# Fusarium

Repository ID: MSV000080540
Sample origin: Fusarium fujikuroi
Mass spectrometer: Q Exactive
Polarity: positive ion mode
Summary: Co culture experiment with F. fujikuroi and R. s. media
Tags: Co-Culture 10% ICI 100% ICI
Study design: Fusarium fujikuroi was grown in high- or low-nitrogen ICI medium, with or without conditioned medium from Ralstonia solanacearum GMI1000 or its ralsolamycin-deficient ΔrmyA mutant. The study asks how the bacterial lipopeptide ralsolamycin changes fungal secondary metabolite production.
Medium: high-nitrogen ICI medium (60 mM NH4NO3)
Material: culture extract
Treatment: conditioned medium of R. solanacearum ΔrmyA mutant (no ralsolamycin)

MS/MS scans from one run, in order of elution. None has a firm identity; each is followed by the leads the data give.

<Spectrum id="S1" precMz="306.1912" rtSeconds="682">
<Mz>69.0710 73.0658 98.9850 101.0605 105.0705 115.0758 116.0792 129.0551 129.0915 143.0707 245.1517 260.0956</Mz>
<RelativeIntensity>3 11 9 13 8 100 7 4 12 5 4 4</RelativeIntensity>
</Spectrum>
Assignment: Likely formula C14H24O6 ([M+NH4]+, ion C14H28NO6+).
Peaks:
- 73.0658 = C4H9O+
- 101.0605 = C5H9O2+
- 105.0705 = C8H9+
- 115.0758 = C6H11O2+
- 129.0915 = C7H13O2+

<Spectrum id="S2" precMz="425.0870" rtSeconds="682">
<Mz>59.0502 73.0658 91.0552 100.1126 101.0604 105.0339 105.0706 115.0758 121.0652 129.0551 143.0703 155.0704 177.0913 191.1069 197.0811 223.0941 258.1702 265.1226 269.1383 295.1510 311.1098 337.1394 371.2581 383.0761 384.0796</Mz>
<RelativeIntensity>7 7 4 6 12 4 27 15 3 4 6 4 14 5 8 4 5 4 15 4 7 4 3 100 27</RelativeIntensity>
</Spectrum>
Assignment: Tentative composition C22H17O9+.
Peaks:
- 59.0502 = C3H7O+
- 91.0552 = C7H7+
- 105.0339 = C7H5O+
- 105.0706 = C8H9+
- 383.0761 = C20H15O8+ (C2H2O lost)

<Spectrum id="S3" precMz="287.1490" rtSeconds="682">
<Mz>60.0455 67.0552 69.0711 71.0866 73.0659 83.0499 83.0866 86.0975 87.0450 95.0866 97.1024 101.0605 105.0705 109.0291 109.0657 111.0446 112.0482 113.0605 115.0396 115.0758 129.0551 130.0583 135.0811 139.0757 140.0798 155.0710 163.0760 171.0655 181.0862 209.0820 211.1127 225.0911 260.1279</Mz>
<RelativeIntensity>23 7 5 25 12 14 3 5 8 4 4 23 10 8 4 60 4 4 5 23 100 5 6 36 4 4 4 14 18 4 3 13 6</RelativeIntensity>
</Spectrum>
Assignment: Likely formula C14H22O6 ([M+H]+, ion C14H23O6+).
Peaks:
- 67.0552 = C5H7+
- 69.0711 = C5H9+
- 71.0866 = C5H11+
- 73.0659 = C4H9O+
- 83.0499 = C5H7O+
- 87.0450 = C4H7O2+
- 101.0605 = C5H9O2+
- 105.0705 = C8H9+
- 109.0291 = C6H5O2+
- 111.0446 = C6H7O2+
- 115.0396 = C5H7O3+
- 115.0758 = C6H11O2+
- 129.0551 = C6H9O3+
- 135.0811 = C9H11O+
- 139.0757 = C8H11O2+
- 155.0710 = C8H11O3+
- 171.0655 = C8H11O4+
- 181.0862 = C10H13O3+

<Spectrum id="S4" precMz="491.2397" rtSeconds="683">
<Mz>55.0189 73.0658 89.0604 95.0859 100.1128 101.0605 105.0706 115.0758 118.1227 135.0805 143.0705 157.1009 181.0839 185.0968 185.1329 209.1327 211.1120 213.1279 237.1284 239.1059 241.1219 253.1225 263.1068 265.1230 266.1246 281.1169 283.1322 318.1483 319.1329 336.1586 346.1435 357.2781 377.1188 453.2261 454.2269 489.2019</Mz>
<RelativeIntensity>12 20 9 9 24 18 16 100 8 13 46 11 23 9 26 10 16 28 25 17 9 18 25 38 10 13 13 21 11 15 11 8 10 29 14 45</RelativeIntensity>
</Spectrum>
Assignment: Likely formula C25H31NO8 ([M+NH4]+, ion C25H35N2O8+). This scan alone may not settle the call.
Candidates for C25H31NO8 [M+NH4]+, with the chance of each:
- 0.10 CC=C(C=C(C)C=C(C)C=CC=C(C)C(=O)C12OC1C(O)(CCOC(C)=O)NC2=O)C(=O)OC (in silico)
- 0.90 not listed
Peaks:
- 55.0189 = C3H3O+
- 73.0658 = C4H9O+
- 89.0604 = C4H9O2+
- 95.0859 = C7H11+
- 100.1128 = C6H14N+
- 101.0605 = C5H9O2+
- 105.0706 = C8H9+
- 115.0758 = C6H11O2+
- 118.1227 = C6H16NO+
- 135.0805 = C9H11O+
- 157.1009 = C12H13+
- 185.0968 = C13H13O+
- 185.1329 = C14H17+
- 209.1327 = C16H17+
- 211.1120 = C15H15O+
- 213.1279 = C15H17O+
- 237.1284 = C17H17O+
- 241.1219 = C16H17O2+
- 253.1225 = C17H17O2+
- 263.1068 = C18H15O2+
- 265.1230 = C18H17O2+
- 281.1169 = C18H17O3+
- 283.1322 = C18H19O3+
- 318.1483 = C18H22O5+•
- 336.1586 = C18H24O6+•
- 346.1435 = C22H20NO3+
- 453.2261 = C22H33N2O8+ (C3H2 lost)

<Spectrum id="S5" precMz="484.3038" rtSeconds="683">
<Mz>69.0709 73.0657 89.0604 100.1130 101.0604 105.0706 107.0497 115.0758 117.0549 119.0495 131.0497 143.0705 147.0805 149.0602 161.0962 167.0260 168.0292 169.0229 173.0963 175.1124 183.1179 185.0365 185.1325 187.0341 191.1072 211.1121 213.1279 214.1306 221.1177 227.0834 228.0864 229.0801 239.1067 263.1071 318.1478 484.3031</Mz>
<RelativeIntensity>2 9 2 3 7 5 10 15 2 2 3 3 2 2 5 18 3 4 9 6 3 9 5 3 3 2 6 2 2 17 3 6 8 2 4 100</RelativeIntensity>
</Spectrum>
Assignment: Likely formula C27H43NO5 ([M+Na]+, ion C27H43NNaO5+). Likely class: Steroids and steroid derivatives. Another ion of the same compound would help confirm this.
Peaks:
- 69.0709 = C5H9+
- 73.0657 = C4H9O+
- 100.1130 = C6H14N+
- 101.0604 = C5H9O2+
- 105.0706 = C8H9+
- 107.0497 = C7H7O+
- 115.0758 = C6H11O2+
- 117.0549 = C5H9O3+
- 119.0495 = C8H7O+
- 131.0497 = C9H7O+
- 147.0805 = C10H11O+
- 149.0602 = C9H9O2+
- 161.0962 = C11H13O+
- 173.0963 = C12H13O+
- 175.1124 = C12H15O+
- 183.1179 = C14H15+
- 185.1325 = C14H17+
- 191.1072 = C12H15O2+
- 211.1121 = C15H15O+
- 213.1279 = C15H17O+
- 221.1177 = C13H17O3+
- 318.1478 = C18H22O5+•
- 484.3031 = C27H43NNaO5+ precursor

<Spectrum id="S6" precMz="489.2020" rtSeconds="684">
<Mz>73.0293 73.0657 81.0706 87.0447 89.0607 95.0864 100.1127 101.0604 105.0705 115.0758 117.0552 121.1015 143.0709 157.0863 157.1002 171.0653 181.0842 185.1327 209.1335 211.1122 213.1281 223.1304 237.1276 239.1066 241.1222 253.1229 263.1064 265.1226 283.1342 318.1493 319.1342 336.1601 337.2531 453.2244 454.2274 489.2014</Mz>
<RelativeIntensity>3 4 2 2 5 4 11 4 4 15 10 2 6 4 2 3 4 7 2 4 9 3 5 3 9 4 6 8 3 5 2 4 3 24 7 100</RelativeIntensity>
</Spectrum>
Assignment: Probably not a sample metabolite as such: calcium adduct ion, CaC16H39N3O9S+.

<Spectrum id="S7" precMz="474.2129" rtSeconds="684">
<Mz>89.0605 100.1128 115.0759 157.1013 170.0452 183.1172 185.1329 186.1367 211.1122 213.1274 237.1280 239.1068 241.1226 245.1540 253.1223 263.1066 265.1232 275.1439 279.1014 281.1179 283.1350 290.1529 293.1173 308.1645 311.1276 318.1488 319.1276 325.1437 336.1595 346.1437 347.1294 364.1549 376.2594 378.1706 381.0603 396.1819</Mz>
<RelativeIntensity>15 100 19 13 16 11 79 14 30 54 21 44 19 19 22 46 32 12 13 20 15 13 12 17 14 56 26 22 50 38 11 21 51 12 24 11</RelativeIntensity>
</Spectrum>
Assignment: Probably not a sample metabolite as such: calcium adduct ion, CaC16H39N4O7Cl+.

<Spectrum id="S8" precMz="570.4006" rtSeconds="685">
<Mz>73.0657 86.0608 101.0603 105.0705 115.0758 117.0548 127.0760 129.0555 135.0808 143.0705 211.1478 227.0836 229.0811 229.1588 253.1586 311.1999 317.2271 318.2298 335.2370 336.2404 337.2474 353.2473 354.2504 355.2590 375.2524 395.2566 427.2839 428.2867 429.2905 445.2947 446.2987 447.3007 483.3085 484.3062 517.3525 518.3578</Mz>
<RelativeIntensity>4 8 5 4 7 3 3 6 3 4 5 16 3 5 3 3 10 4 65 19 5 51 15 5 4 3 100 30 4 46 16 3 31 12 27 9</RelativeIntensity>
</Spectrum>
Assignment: Small ions: 129.0555 C6H9O3+, 86.0608 C4H8NO+.

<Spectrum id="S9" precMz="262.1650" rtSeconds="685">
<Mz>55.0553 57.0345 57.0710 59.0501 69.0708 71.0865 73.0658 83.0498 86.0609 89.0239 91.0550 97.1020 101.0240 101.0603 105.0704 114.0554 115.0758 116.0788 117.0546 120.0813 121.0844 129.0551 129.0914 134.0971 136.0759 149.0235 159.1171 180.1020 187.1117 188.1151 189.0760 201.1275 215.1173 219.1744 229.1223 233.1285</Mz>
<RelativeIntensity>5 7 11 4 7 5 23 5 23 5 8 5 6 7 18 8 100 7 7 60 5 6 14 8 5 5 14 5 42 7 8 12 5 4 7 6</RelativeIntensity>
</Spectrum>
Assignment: Tentative composition C12H24NO5+.
Peaks:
- 55.0553 = C4H7+
- 57.0345 = C3H5O+
- 57.0710 = C4H9+
- 59.0501 = C3H7O+
- 69.0708 = C5H9+
- 71.0865 = C5H11+
- 73.0658 = C4H9O+
- 83.0498 = C5H7O+
- 89.0239 = C3H5O3+
- 91.0550 = C7H7+
- 97.1020 = C7H13+
- 101.0240 = C4H5O3+
- 101.0603 = C5H9O2+
- 105.0704 = C8H9+
- 115.0758 = C6H11O2+
- 117.0546 = C5H9O3+
- 129.0551 = C6H9O3+
- 129.0914 = C7H13O2+
- 180.1020 = C10H14NO2+ (C2H10O3 lost)
- 189.0760 = C8H13O5+ (C4H11N lost)

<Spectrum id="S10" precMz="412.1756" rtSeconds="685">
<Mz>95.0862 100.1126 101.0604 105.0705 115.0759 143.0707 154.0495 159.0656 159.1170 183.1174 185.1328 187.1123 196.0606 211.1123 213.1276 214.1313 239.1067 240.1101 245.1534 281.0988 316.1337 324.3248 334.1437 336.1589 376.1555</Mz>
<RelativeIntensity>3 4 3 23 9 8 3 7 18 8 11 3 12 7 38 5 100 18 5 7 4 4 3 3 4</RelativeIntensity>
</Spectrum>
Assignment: Likely formula C23H25NO6 ([M+H]+, ion C23H26NO6+).
Peaks:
- 105.0705 = C8H9+
- 115.0759 = C6H11O2+
- 159.0656 = C7H11O4+
- 159.1170 = C12H15+
- 183.1174 = C14H15+
- 185.1328 = C14H17+
- 196.0606 = C9H10NO4+
- 211.1123 = C15H15O+
- 213.1276 = C15H17O+
- 239.1067 = C16H15O2+
- 245.1534 = C16H21O2+
- 281.0988 = C21H13O+
- 316.1337 = C21H18NO2+ (C2H8O4 lost)

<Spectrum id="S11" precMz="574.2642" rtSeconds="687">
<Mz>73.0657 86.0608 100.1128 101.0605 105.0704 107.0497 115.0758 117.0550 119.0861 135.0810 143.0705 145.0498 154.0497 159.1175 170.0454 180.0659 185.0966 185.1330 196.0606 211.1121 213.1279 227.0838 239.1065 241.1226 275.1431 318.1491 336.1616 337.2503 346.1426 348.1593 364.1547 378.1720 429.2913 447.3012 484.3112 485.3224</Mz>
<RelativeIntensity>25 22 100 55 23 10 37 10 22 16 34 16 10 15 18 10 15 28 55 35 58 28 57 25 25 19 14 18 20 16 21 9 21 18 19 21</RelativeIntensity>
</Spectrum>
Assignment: Small ions: 159.1175 C12H15+, 119.0861 C9H11+, 117.0550 C5H9O3+, 105.0704 C8H9+, 101.0605 C5H9O2+, 100.1128 C6H14N+, 86.0608 C4H8NO+, 73.0657 C4H9O+. Tentative formulas, best first: C30H40NO10+ (score 0.29, explains 92%).

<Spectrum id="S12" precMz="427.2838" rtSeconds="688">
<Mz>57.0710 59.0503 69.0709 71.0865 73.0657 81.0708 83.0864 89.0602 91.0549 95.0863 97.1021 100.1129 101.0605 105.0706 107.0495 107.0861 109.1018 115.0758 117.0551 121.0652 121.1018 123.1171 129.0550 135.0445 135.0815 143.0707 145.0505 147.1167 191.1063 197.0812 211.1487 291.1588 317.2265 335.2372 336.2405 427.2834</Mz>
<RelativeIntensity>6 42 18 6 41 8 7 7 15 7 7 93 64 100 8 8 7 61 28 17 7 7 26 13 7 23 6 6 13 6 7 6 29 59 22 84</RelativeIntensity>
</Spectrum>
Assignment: Tentative composition C27H39O4+. Another ion of the same compound would help confirm this.
Peaks:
- 57.0710 = C4H9+
- 59.0503 = C3H7O+
- 69.0709 = C5H9+
- 71.0865 = C5H11+
- 73.0657 = C4H9O+
- 81.0708 = C6H9+
- 83.0864 = C6H11+
- 91.0549 = C7H7+
- 95.0863 = C7H11+
- 97.1021 = C7H13+
- 101.0605 = C5H9O2+
- 105.0706 = C8H9+
- 107.0495 = C7H7O+
- 107.0861 = C8H11+
- 109.1018 = C8H13+
- 115.0758 = C6H11O2+
- 117.0551 = C5H9O3+
- 121.0652 = C8H9O+
- 121.1018 = C9H13+
- 123.1171 = C9H15+
- 129.0550 = C6H9O3+
- 135.0445 = C8H7O2+
- 135.0815 = C9H11O+
- 145.0505 = C6H9O4+
- 147.1167 = C11H15+
- 191.1063 = C12H15O2+
- 197.0812 = C10H13O4+
- 211.1487 = C16H19+
- 291.1588 = C17H23O4+
- 317.2265 = C24H29+
- 335.2372 = C24H31O+ (C3H8O3 lost)
- 427.2834 = C27H39O4+ precursor

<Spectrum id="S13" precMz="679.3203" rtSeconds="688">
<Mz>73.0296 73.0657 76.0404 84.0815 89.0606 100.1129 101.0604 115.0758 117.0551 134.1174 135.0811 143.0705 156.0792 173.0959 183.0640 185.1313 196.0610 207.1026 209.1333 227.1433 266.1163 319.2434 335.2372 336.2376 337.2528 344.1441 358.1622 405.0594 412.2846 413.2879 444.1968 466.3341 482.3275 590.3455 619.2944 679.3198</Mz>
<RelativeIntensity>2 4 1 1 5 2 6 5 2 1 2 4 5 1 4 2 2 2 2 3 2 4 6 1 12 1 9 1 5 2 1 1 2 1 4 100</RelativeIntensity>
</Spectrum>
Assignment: Small ions: 134.1174 C6H16NO2+, 117.0551 C5H9O3+, 100.1129 C6H14N+, 89.0606 C4H9O2+, 84.0815 C5H10N+, 76.0404 C2H6NO2+, 73.0657 C4H9O+, 73.0296 C3H5O2+.

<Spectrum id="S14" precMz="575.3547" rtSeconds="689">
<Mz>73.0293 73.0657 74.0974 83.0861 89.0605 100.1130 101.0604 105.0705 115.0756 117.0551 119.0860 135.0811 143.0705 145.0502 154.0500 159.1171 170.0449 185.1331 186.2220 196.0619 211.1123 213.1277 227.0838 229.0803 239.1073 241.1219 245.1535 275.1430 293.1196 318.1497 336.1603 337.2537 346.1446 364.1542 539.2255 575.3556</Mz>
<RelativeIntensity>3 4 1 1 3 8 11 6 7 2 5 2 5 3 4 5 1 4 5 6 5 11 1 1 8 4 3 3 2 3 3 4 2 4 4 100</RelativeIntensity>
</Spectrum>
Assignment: Small ions: 159.1171 C12H15+, 119.0860 C9H11+, 117.0551 C5H9O3+, 105.0705 C8H9+, 100.1130 C6H14N+, 89.0605 C4H9O2+, 83.0861 C6H11+, 74.0974 C4H12N+, 73.0657 C4H9O+, 73.0293 C3H5O2+.

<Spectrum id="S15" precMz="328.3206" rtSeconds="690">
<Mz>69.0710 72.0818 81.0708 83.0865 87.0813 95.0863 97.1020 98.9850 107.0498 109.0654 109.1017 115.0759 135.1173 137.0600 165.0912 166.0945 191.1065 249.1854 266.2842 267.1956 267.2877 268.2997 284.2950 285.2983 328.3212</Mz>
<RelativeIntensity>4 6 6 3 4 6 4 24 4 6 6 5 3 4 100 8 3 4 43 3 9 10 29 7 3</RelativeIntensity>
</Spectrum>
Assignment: The ion is C20H42NO2+.

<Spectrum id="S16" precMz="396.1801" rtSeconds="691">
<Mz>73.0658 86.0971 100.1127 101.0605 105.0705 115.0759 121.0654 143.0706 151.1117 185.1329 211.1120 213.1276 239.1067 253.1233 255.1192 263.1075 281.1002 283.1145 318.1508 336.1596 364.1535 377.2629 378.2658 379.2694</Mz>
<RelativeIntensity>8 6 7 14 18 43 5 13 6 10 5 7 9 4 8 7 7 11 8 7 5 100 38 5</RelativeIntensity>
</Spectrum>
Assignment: Tentative composition C23H26NO5+. Some main peaks are unassigned, so the spectrum may be mixed.
